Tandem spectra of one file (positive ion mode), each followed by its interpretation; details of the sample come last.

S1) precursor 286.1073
81.070 0.04 C6H9+; 82.945 0.09; 90.977 0.05; 95.085 0.04 C7H11+; 111.081 0.05 C7H11O+; 116.071 0.05 C5H10NO2+; 215.083 0.07; 268.097 1.00 C16H14NO3+; 269.100 0.14; 286.107 0.36 precursor
Likely Coumarin 343, O=C(O)c1cc2cc3c4c(c2oc1=O)CCCN4CCC3 (C16H15NO4, [M+H]+). Likely class: Coumarins and derivatives. Confidence 0.72. Elutes at 4.3 min.
Chance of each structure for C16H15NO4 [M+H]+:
  Coumarin 343, O=C(O)c1cc2cc3c4c(c2oc1=O)CCCN4CCC3, p=0.72
  something else, p=0.28

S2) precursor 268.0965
67.055 0.01 C5H7+; 81.070 0.01 C6H9+; 90.977 0.03; 95.086 0.01; 109.101 0.01; 132.987 0.01; 135.117 0.01; 184.112 0.03 C13H14N+; 212.107 0.10 C14H14NO+; 213.110 0.01
215.179 0.01; 240.102 0.01 C15H14NO2+; 251.201 0.02; 268.097 1.00 precursor
Composition C16H14NO3+; not identified further. Likely class: Coumarins and derivatives. This scan alone may not settle the call. Confidence 0.92. Elutes at 4.3 min.
Chance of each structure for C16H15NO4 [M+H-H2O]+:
  Coumarin 343, O=C(O)c1cc2cc3c4c(c2oc1=O)CCCN4CCC3, p=0.30
  something else, p=0.70

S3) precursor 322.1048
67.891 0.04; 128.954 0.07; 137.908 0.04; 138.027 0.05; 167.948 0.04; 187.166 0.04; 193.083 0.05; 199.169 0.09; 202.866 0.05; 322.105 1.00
Composition C17H17NNaO4+; not identified further. Another ion of the same compound would help confirm this. Elutes at 4.3 min.

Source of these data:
MS platform: Q Exactive
Sample: run type: pooled QC; method: positive mode, Q Exactive
Dataset: Schizophrenia and aging study
Keywords: Metabolomics, Stool, LC/MS
